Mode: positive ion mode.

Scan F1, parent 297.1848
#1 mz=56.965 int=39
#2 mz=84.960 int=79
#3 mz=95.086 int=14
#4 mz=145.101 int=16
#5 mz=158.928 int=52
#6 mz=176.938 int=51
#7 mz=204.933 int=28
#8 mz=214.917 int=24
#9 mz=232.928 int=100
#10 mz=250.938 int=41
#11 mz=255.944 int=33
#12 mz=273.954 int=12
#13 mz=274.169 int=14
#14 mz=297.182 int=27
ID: Ion formula probably C20H25O2+. This ion alone may not settle the call. Some main peaks are unassigned, so the spectrum may be mixed. Elutes at 6.5 min.

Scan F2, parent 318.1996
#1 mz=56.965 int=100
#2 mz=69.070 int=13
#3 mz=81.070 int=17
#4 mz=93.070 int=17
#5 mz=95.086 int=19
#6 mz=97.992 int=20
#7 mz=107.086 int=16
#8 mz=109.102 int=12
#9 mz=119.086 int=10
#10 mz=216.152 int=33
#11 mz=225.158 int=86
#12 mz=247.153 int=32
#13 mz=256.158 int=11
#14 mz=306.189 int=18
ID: Low-mass fragments fit 119.086 C9H11+, 109.102 C8H13+, 107.086 C8H11+, 95.086 C7H11+, 93.070 C7H9+, 81.070 C6H9+, 69.070 C5H9+. Elutes at 6.5 min.

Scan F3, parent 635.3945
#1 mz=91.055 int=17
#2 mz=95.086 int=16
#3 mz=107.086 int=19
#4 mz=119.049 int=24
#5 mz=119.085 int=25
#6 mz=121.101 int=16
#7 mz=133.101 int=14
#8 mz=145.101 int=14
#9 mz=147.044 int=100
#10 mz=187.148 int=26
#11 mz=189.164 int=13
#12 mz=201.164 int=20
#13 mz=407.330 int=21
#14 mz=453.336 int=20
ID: [M+H]+ of C39H54O7; a weak lead is 3-O-Coumaroylarjunolic acid, CC1(C)CCC2(C(=O)O)CCC3(C)C(=CCC4C5(C)CC(O)C(OC(=O)C=Cc6ccc(O)cc6)C(C)(CO)C5CCC43C)C2C1 or something close to it. Likely class: Prenol lipids. Elutes at 6.4 min.
Chance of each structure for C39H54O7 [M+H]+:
  17% 3-O-trans-p-coumaroyltormentic acid, CC1CCC2(C(=O)O)CCC3(C)C(=CCC4C5(C)CC(O)C(OC(=O)C=Cc6ccc(O)cc6)C(C)(C)C5CCC43C)C2C1(C)O
  4% 3-O-Coumaroylarjunolic acid, CC1(C)CCC2(C(=O)O)CCC3(C)C(=CCC4C5(C)CC(O)C(OC(=O)C=Cc6ccc(O)cc6)C(C)(CO)C5CCC43C)C2C1
  4% CC1(C)CCC2(C(=O)O)CCC3(C)C(=CCC4C5(C)CC(O)C(O)C(C)(COC(=O)C=Cc6ccc(O)cc6)C5CCC43C)C2C1
  3% 3-O-Coumaroylasiatic acid, CC1CCC2(C(=O)O)CCC3(C)C(=CCC4C5(C)CC(O)C(OC(=O)C=Cc6ccc(O)cc6)C(C)(CO)C5CCC43C)C2C1C
  72% none of these
Fragment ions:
  91.055: C7H7+
  95.086: C7H11+
  107.086: C8H11+
  119.049: C8H7O+
  119.085: C9H11+
  121.101: C9H13+
  133.101: C10H13+
  145.101: C11H13+
  147.044: C9H7O2+
  187.148: C14H19+
  189.164: C14H21+
  201.164: C15H21+
  407.330: C29H43O+
  453.336: C30H45O3+

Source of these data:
Acquired on: Q Exactive Plus
Run details: material: backyard soil; setting: city: Ladera Ranch; method: C18 reverse phase, positive mode, Q Exactive Plus; extract: methanol/dichloromethane/ethyl acetate/acetonitrile 1:1:1:1; state: CA
Dataset: Universtiy of Oklahoma USA soils 2019
